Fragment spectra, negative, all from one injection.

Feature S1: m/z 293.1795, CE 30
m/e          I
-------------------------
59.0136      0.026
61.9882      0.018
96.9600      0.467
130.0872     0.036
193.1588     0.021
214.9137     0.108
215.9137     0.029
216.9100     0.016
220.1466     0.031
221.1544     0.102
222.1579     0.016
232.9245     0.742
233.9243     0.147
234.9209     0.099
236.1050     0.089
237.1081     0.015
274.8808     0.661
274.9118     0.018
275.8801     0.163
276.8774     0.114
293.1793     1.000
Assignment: Best ion formula, uncertain: C14H29O4S-. This spectrum alone may not be enough to confirm it. Some main peaks are unassigned, so the spectrum may be mixed. The spectrum may be mixed. Elutes at 1.1 min.

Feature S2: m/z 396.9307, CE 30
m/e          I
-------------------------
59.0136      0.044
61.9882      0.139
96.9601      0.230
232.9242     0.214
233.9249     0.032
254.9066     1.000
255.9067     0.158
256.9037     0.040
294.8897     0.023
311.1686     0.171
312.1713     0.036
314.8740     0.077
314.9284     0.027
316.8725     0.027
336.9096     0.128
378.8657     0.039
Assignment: Likely inorganic or metal-containing ion. Estimated probability 0.80. The spectrum may be mixed. Elutes at 1.1 min.

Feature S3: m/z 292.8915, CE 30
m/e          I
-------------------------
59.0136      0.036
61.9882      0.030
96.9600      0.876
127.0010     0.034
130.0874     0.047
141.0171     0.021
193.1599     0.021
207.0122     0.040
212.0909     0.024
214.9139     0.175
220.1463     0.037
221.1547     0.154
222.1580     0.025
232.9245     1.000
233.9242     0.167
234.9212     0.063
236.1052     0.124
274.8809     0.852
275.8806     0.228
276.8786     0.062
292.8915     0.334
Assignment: Likely inorganic or metal-containing ion. Estimated probability 0.80. The spectrum may be mixed. Elutes at 1.2 min.

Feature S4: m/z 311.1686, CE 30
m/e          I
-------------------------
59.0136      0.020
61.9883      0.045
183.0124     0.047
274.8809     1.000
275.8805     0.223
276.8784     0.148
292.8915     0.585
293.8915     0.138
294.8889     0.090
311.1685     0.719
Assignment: C17H27O3S-; most likely C17H28O3S as [M-H]-. No structure assigned. Some main peaks are unassigned, so the spectrum may be mixed. The spectrum may be mixed. Elutes at 1.2 min.

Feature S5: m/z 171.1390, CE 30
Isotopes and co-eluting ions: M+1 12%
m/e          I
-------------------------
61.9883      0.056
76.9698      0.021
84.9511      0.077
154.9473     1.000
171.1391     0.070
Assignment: C10H19O2-; most likely C10H20O2 as [M-H]-. No structure assigned. Some main peaks are unassigned, so the spectrum may be mixed. Elutes at 1.2 min.

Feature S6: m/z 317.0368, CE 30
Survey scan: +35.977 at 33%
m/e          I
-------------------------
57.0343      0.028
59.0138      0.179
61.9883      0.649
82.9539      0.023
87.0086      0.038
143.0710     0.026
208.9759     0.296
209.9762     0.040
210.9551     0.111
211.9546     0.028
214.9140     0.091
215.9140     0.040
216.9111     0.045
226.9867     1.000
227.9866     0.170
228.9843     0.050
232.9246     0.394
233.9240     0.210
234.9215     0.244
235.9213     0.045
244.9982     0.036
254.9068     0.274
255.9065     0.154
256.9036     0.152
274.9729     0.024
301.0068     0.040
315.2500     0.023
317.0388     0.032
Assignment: Likely inorganic or metal-containing ion. Estimated probability 0.80. Elutes at 1.2 min.

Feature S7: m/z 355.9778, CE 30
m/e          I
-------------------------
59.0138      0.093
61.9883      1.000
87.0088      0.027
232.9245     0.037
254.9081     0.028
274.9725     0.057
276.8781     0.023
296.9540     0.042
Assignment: By mass alone: 59.0138 C2H3O2-. Tentative formulas, best first: C13H11BrNO6- (score 0.13, explains 55%). Elutes at 1.2 min.

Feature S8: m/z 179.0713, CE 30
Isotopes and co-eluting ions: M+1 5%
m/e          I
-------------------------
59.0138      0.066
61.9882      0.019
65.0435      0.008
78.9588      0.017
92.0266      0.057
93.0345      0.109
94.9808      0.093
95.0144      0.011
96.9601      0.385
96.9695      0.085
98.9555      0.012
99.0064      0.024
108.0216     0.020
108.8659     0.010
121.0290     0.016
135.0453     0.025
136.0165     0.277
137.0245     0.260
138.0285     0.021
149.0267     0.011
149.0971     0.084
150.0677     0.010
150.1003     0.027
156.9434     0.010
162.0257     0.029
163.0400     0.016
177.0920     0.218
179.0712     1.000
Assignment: Composition C10H11O3-; not identified further. Elutes at 1.2 min.

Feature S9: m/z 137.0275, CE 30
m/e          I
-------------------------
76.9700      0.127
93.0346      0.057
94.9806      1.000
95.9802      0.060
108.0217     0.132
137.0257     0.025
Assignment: Mass differences fit C3H6 to 94.9806. Tentative formulas, best first: C4H9O3S- (score 0.47, explains 55%). The spectrum may be mixed. Elutes at 1.2 min.

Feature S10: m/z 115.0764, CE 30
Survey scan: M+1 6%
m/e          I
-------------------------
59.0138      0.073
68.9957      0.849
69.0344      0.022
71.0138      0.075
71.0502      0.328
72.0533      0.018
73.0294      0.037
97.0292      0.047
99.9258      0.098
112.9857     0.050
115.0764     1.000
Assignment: C6H11O2-; most likely C6H12O2 as [M-H]-. No structure assigned. Elutes at 1.2 min.

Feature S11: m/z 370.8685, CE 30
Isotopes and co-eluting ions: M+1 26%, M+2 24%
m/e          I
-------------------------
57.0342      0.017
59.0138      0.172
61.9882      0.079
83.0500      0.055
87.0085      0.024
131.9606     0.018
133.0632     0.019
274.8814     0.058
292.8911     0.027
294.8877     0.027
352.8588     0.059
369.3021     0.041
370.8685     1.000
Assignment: Reads as salt cluster ion (C2H4N2O10Cl2Na2K-). A better scan would help confirm this. Estimated probability 0.79. Elutes at 1.2 min.

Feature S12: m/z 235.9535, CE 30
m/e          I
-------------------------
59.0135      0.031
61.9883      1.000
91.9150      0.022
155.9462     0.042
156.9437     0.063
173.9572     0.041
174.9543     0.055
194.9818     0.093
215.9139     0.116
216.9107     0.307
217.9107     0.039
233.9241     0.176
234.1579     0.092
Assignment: Likely inorganic or metal-containing ion. Estimated probability 0.80. Elutes at 1.2 min.

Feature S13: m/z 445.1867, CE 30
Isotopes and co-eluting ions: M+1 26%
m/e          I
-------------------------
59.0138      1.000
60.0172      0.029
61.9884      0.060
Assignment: Best ion formula, uncertain: C24H29O8-. Estimated probability 0.56. Elutes at 1.2 min.
Assigned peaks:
59.0138 C2H3O2-

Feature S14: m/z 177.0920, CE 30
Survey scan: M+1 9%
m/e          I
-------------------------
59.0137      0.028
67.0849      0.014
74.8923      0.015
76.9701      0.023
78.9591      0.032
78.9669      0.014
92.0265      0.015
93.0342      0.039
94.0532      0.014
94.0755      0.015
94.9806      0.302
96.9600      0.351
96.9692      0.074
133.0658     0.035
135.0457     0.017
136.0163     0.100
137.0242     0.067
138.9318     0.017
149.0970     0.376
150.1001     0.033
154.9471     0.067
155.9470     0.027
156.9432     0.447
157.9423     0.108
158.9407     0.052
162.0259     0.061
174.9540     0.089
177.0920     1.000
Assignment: C11H13O2-; most likely C11H14O2 as [M-H]-. No structure assigned. Elutes at 1.3 min.

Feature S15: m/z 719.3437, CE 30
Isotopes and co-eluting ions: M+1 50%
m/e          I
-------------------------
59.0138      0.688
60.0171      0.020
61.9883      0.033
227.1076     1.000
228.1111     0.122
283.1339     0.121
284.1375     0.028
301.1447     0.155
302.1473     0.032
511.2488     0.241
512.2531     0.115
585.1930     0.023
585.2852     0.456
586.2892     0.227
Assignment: Tentatively CC(C)(c1ccc(OCC(O)CO)cc1)c1ccc(OCC(O)COc2ccc(C(C)(C)c3ccc(OCC(O)CO)cc3)cc2)cc1 (C39H48O9, [M+CH3COO]-). Estimated probability 0.56. Elutes at 1.3 min.
Ranked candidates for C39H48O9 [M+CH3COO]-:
CC(C)(c1ccc(OCC(O)CO)cc1)c1ccc(OCC(O)COc2ccc(C(C)(C)c3ccc(OCC(O)CO)cc3)cc2)cc1: 0.56
not listed: 0.44
Assigned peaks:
585.2852 C36H41O7-
511.2488 C33H35O5-
301.1447 C18H21O4-
283.1339 C18H19O3-
227.1076 C15H15O2-
59.0138 C2H3O2-

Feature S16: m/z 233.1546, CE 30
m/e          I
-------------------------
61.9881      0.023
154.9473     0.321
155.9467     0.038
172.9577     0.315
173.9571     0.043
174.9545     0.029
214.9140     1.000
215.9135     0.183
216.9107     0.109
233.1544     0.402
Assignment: Likely inorganic or metal-containing ion. Estimated probability 0.80. The spectrum may be mixed. Elutes at 1.3 min.

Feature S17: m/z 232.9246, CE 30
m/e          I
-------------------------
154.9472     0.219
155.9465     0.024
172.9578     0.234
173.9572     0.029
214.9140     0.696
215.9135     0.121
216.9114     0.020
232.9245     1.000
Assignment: Likely inorganic or metal-containing ion. Estimated probability 0.80. Elutes at 1.3 min.

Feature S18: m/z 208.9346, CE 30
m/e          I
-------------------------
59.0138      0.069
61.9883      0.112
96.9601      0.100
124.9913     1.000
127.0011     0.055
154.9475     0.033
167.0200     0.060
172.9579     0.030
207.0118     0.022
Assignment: Tentative formulas, best first: C5H3Cl2N2OS- (score 0.33, explains 44%). Elutes at 1.3 min.

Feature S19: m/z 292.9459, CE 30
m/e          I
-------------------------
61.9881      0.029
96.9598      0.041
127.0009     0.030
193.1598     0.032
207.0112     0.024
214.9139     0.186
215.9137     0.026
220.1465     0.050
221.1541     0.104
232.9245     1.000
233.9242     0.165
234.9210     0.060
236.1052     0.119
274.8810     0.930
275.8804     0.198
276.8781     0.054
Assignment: Likely inorganic or metal-containing ion. Estimated probability 0.80. The spectrum may be mixed. Elutes at 1.3 min.

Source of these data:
Species: Homo sapiens
Acquired on: Thermo Q Exactive Orbitrap
Run details: material: blood serum; treatment: ayahuasca; clinical group: healthy control; chromatography: Reversed phase; ACQUITY UPLC BEH C18 (50 x 2.1 mm, 1.7 µm); sample source: Blood serum
Data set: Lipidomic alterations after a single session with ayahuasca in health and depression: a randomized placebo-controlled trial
